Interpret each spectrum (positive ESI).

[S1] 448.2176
309.1171 2
273.0961 2
255.0860 3
164.0915 11 C6H14NO4+
163.0599 5 C6H11O5+
147.0650 32 C6H11O4+
145.0494 11 C6H9O4+
129.0546 73 C6H9O3+
127.0390 8 C6H7O3+
111.0442 6 C6H7O2+
97.0286 3
85.0288 100 C4H5O2+
83.0496 5 C5H7O+
75.0446 5 C3H7O2+
71.0497 45 C4H7O+
57.0342 4 C3H5O+
Annotation: [M+NH4]+ of C20H30O10; a weak lead is CC1OC(OC2C(O)C(CO)OC(OCCc3ccccc3)C2O)C(O)C(O)C1O or something close to it. Class: Organooxygen compounds. tR 4.2 min.
Chance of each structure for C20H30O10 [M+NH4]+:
- 0.30 2-Phenylethyl D-rutinoside, CC1OC(OCC2OC(OCCc3ccccc3)C(O)C(O)C2O)C(O)C(O)C1O
- 0.05 CC1OC(OC2C(O)C(CO)OC(OCCc3ccccc3)C2O)C(O)C(O)C1O
- 0.04 CC1OC(OC2C(OCCc3ccccc3)OC(CO)C(O)C2O)C(O)C(O)C1O
- 0.61 not listed

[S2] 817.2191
330.9614 7 C3H7O18+
321.0984 11 C16H17O7+
317.0650 54 C16H13O7+
220.0395 6
177.0546 100 C10H9O3+
165.8702 7
90.0246 6
Annotation: [M+H]+ of C38H40O20; a weak lead is COc1cc(C=CC(=O)OCC2OC(OC3C(Oc4c(-c5ccc(O)c(OC)c5)oc5cc(O)cc(O)c5c4=O)OC(CO)C(O)C3O)C(O)C(O)C2O)ccc1O or something close to it. Class: Flavonoids. tR 4.8 min.
Chance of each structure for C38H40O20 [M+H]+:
- 0.16 COc1cc(C=CC(=O)OCC2OC(OC3C(Oc4c(-c5ccc(O)c(OC)c5)oc5cc(O)cc(O)c5c4=O)OC(CO)C(O)C3O)C(O)C(O)C2O)ccc1O
- 0.03 COc1cc(C=CC(=O)OCC2OC(Oc3c(-c4ccc(O)c(OC)c4)oc4cc(O)cc(O)c4c3=O)C(OC3OC(CO)C(O)C(O)C3O)C(O)C2O)ccc1O (in silico)
- 0.03 COc1cc(C=CC(=O)OCC2OC(Oc3c(-c4ccc(O)c(OC)c4)oc4cc(OC5OC(CO)C(O)C(O)C5O)cc(O)c4c3=O)C(O)C(O)C2O)ccc1O (in silico)
- 0.78 not listed

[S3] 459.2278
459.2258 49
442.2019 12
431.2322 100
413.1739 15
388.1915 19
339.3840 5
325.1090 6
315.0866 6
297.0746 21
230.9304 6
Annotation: Losses from the precursor: NH3 to 442.2019, CO to 431.2322. tR 4.8 min.

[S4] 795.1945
795.1908 45 C33H40NaO21+ (precursor)
479.1360 100
375.3686 3
344.1133 3
317.0844 11 C11H18NaO9+
141.9931 3
136.8546 3
88.9520 2
Annotation: Likely formula C33H40O21 ([M+Na]+, ion C33H40NaO21+). Class: Flavonoids. tR 4.4 min.
Chance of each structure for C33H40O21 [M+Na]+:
- 0.06 COc1cc(-c2oc3cc(O)cc(O)c3c(=O)c2OC2OC(CO)C(O)C(OC3OC(CO)C(O)C(O)C3O)C2OC2OCC(O)C(O)C2O)ccc1O
- 0.05 COc1cc(-c2oc3cc(OC4OC(CO)C(O)C(O)C4OC4OC(CO)C(O)C(OC5OCC(O)C(O)C5O)C4O)cc(O)c3c(=O)c2O)ccc1O (in silico)
- 0.89 not listed

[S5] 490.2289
460.7470 7
337.3367 10
337.2997 15
207.0651 8 C11H11O4+
195.8102 7
165.0907 13 C10H13O2+
147.0650 21 C6H11O4+
145.0499 10 C6H9O4+
129.0547 80 C6H9O3+
127.0392 7 C6H7O3+
85.0289 100 C4H5O2+
71.0498 46 C4H7O+
68.8951 6
57.0344 12 C3H5O+
Annotation: [M+NH4]+ of C22H32O11; a weak lead is Eugenol rutinoside, C=CCc1ccc(OC2OC(COC3OC(C)C(O)C(O)C3O)C(O)C(O)C2O)c(OC)c1 or something close to it. tR 4.8 min.
Chance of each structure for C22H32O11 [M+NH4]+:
- 0.35 Eugenol rutinoside, C=CCc1ccc(OC2OC(COC3OC(C)C(O)C(O)C3O)C(O)C(O)C2O)c(OC)c1
- 0.65 not listed

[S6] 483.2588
383.4664 3
195.1745 4
177.1636 100 C13H21+
161.8580 4
149.1327 6 C11H17+
145.0494 3
137.1325 8 C10H17+
135.1166 14 C10H15+
127.0389 39 C6H7O3+
125.0957 6 C8H13O+
123.1170 9 C9H15+
121.1013 58 C9H13+
107.0856 23 C8H11+
105.0706 3
103.0391 6 C4H7O3+
99.0808 6 C6H11O+
99.0443 5 C5H7O2+
97.1015 6 C7H13+
95.0858 27 C7H11+
85.0654 4 C5H9O+
85.0287 7 C4H5O2+
83.0860 6 C6H11+
81.0704 8 C6H9+
57.0529 3
Annotation: Likely formula C25H38O9 ([M+H]+, ion C25H39O9+). A better scan would help confirm this. tR 4.9 min.

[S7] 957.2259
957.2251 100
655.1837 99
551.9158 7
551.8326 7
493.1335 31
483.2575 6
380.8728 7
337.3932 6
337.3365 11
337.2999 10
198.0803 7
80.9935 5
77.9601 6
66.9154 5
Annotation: Ion formula probably C42H46NaO24+. Class: Flavonoids. tR 4.2 min.
Chance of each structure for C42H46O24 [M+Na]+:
- 0.08 O=C(C=Cc1ccc(O)cc1)OCC1OC(OC2C(OC3C(Oc4c(-c5ccc(O)c(O)c5)oc5cc(O)cc(O)c5c4=O)OC(CO)C(O)C3O)OC(CO)C(O)C2O)C(O)C(O)C1O
- 0.04 CC1OC(OCC2OC(Oc3c(-c4ccc(O)c(O)c4)oc4cc(O)cc(O)c4c3=O)C(OC(=O)C=Cc3ccc(O)c(O)c3)C(O)C2O)C(O)C(OC2OC(CO)C(O)C(O)C2O)C1O (in silico)
- 0.88 not listed

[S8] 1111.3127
471.1497 4
317.0652 40 C16H13O7+
309.0959 14 C15H17O7+
291.0859 100 C15H15O6+
273.0742 2
231.0647 32 C13H11O4+
177.0544 93 C10H9O3+
145.0493 2
145.0283 5 C9H5O2+
137.0596 4 C8H9O2+
127.0387 2
97.0287 5 C5H5O2+
85.0288 4
Annotation: [M+H]+ of C49H58O29; a weak lead is COc1cc(C=CC(=O)OCC2OC(Oc3c(-c4ccc(OC5OC(CO)C(O)C(O)C5O)cc4)oc4cc(OC5OC(CO)C(OC6OC(CO)C(O)C(O)C6O)C(O)C5O)cc(O)c4c3=O)C(O)C(O)C2O)ccc1O or something close to it. tR 4.2 min.

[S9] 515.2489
209.1528 3
191.1427 26 C13H19O+
187.0599 2
173.1322 34 C13H17+
163.0598 9 C6H11O5+
145.0493 21 C6H9O4+
133.1011 100 C10H13+
127.0389 29 C6H7O3+
121.1011 2
109.0288 4 C6H5O2+
103.0392 15 C4H7O3+
99.0443 2
97.0652 4 C6H9O+
97.0287 5 C5H5O2+
95.0858 6 C7H11+
85.0288 13 C4H5O2+
Annotation: Ion formula probably C25H39O11+. A better scan would help confirm this. tR 4.6 min.
Chance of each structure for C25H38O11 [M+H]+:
- 0.07 CC1=CC(=O)CC(C)(C)C1C=CC(C)OC1OC(CO)C(O)C(OC(=O)CC(C)(O)CC(=O)O)C1O (in silico)
- 0.07 CC1=CC(=O)CC(C)(C)C1C=CC(C)OC1OC(COC(=O)CC(C)(O)CC(=O)O)C(O)C(O)C1O (in silico)
- 0.86 not listed

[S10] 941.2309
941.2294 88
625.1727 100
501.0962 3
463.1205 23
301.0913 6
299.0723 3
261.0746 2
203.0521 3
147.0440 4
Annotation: Ion formula probably C42H46NaO23+. Class: Flavonoids. tR 4.4 min.

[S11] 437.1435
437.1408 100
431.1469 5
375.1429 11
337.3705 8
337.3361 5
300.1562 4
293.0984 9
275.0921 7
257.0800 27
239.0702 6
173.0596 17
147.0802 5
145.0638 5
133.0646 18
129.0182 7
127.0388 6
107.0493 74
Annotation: Losses from the precursor: C6H12O6 to 257.0800. By mass alone: 107.0493 C7H7O+. Ranked ion formulas (unconfirmed): C15H26N4O9P+ (86% of fragment height). tR 4.6 min.

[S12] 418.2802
211.1691 100 C13H23O2+
193.1584 28 C13H21O+
175.1481 14 C13H19+
137.0961 2
135.1168 24 C10H15+
133.1012 4
121.1015 2
119.0857 8 C9H11+
109.1014 13 C8H13+
95.0860 2
Annotation: Likely formula C21H36O7 ([M+NH4]+, ion C21H40NO7+). tR 4.8 min.

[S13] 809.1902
809.1866 33 C37H38NaO19+ (precursor)
782.3378 6
507.9017 5
493.1302 100
337.3161 11
331.0782 18 C15H16NaO7+
185.0420 6 C6H10NaO5+
Annotation: Likely formula C37H38O19 ([M+Na]+, ion C37H38NaO19+). Class: Flavonoids. tR 4.7 min.

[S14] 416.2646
337.3349 13
337.2992 8
209.1533 33 C13H21O2+
191.1429 100 C13H19O+
137.0962 21 C9H13O+
133.1013 63 C10H13+
79.9802 6
67.0257 5
Annotation: Likely formula C21H34O7 ([M+NH4]+, ion C21H38NO7+). tR 4.8 min.

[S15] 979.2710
785.8502 4
449.7325 5
339.1069 31 C16H19O8+
337.3281 10
337.2897 6 C25H37+
321.0963 77 C16H17O7+
317.0651 98 C16H13O7+
303.0876 5 C16H15O6+
261.0753 20 C14H13O5+
230.8878 4
207.0648 78 C11H11O4+
177.0543 100 C10H9O3+
167.0715 4
97.0291 4 C5H5O2+
85.0290 6 C4H5O2+
Annotation: [M+H]+ of C44H50O25; a weak lead is COc1cc(C=CC(=O)OCC2OC(OC3C(Oc4c(-c5ccc(O)c(OC)c5)oc5cc(OC6OC(CO)C(O)C(O)C6O)cc(O)c5c4=O)OC(CO)C(O)C3O)C(O)C(O)C2O)ccc1O or something close to it. Class: Flavonoids. tR 4.2 min.
Chance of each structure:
- 0.22 COc1cc(C=CC(=O)OCC2OC(OC3C(Oc4c(-c5ccc(O)c(OC)c5)oc5cc(OC6OC(CO)C(O)C(O)C6O)cc(O)c5c4=O)OC(CO)C(O)C3O)C(O)C(O)C2O)ccc1O as [M+H]+
- 0.04 COc1cc(C=CC(=O)OCC2OC(Oc3cc4c(OC5OC(CO)C(O)C(O)C5O)cc(O)cc4[o+]c3-c3cc(O)c(O)c(OC)c3)C(OC3OC(CO)C(O)C(O)C3O)C(O)C2O)ccc1O as [M]+ (in silico)
- 0.74 not listed

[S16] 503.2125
467.1907 10 C23H31O10+
337.3178 3
289.0922 2
271.0817 4
197.1170 100 C11H17O3+
179.1064 8 C11H15O2+
163.0606 5 C6H11O5+
145.0492 12 C6H9O4+
135.1165 3
127.0390 26 C6H7O3+
109.0287 6 C6H5O2+
103.0393 7 C4H7O3+
97.0292 3
85.0289 8 C4H5O2+
83.0496 8 C5H7O+
Annotation: Likely formula C23H34O12 ([M+H]+, ion C23H35O12+). Class: Saccharolipids. tR 4.6 min.

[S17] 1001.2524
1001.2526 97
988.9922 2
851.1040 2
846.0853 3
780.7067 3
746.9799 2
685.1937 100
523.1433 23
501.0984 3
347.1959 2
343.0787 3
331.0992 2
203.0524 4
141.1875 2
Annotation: [M+Na]+ of C44H50O25; a weak lead is COc1cc(C=CC(=O)OCC2OC(OC3C(Oc4c(-c5ccc(O)cc5)oc5cc(OC6OC(CO)C(O)C(O)C6O)cc(O)c5c4=O)OC(CO)C(O)C3O)C(O)C(O)C2O)cc(OC)c1O or something close to it. A better scan would help confirm this. tR 4.2 min.
Chance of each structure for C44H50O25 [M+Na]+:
- 0.22 COc1cc(C=CC(=O)OCC2OC(OC3C(Oc4c(-c5ccc(O)cc5)oc5cc(OC6OC(CO)C(O)C(O)C6O)cc(O)c5c4=O)OC(CO)C(O)C3O)C(O)C(O)C2O)cc(OC)c1O
- 0.05 COc1cc(C=CC(=O)OCC2OC(Oc3c(-c4ccc(O)cc4)oc4cc(OC5OC(CO)C(O)C(O)C5O)cc(O)c4c3=O)C(OC3OC(CO)C(O)C(O)C3O)C(O)C2O)cc(OC)c1O
- 0.04 COc1cc(C=CC(=O)OC2C(OCC3OC(Oc4cc(O)c5c(=O)c(OC6OC(CO)C(O)C(O)C6O)c(-c6ccc(O)cc6)oc5c4)C(O)C(O)C3O)OC(CO)C(O)C2O)cc(OC)c1O
- 0.69 not listed

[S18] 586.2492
568.2104 7
435.7685 6
337.3463 8
337.3049 11
209.0804 100 C11H13O4+
191.0694 9
181.0860 18 C10H13O3+
177.0546 15 C10H9O3+
177.0126 5
149.0595 13 C9H9O2+
82.8701 6
70.0333 5
59.9854 5
Annotation: Likely formula C27H36O13 ([M+NH4]+, ion C27H40NO13+). A better scan would help confirm this. tR 4.1 min.
Chance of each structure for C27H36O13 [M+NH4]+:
- 0.04 Citrusin B, COc1cc(C(O)C(CO)Oc2c(OC)cc(C=CCO)cc2OC)ccc1OC1OC(CO)C(O)C(O)C1O
- 0.04 COc1cc(C(OC2OC(CO)C(O)C(O)C2O)C(CO)Oc2c(OC)cc(CC=CO)cc2OC)ccc1O
- 0.03 COc1cc(CCCO)cc2c1OC(CO)C(c1cc(OC)c(OC3OC(CO)C(O)C(O)C3O)c(OC)c1)O2 (in silico)
- 0.89 not listed

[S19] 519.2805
307.1012 8 C12H19O9+
271.0814 4 C12H15O7+
213.1845 39 C13H25O2+
205.0702 3
195.1741 30 C13H23O+
187.0603 3
177.1636 100 C13H21+
163.0599 40 C6H11O5+
145.0493 43 C6H9O4+
135.1169 3
127.0389 43 C6H7O3+
125.0956 2
121.1013 14 C9H13+
111.0805 3
109.0285 3
107.0857 8 C8H11+
103.0392 34 C4H7O3+
99.0807 12 C6H11O+
99.0452 2
97.0287 3
95.0858 7 C7H11+
85.0288 29 C4H5O2+
81.0704 2
Annotation: Likely formula C25H42O11 ([M+H]+, ion C25H43O11+). tR 4.9 min.

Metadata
Source: Mesembryanthemum cordifolium
Mass spectrometer: Orbitrap Fusion
Study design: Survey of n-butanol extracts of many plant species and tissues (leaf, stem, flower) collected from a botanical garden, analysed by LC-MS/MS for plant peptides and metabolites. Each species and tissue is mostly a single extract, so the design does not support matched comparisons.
Material: flower
Setting: botanical garden, adult live plants
Title: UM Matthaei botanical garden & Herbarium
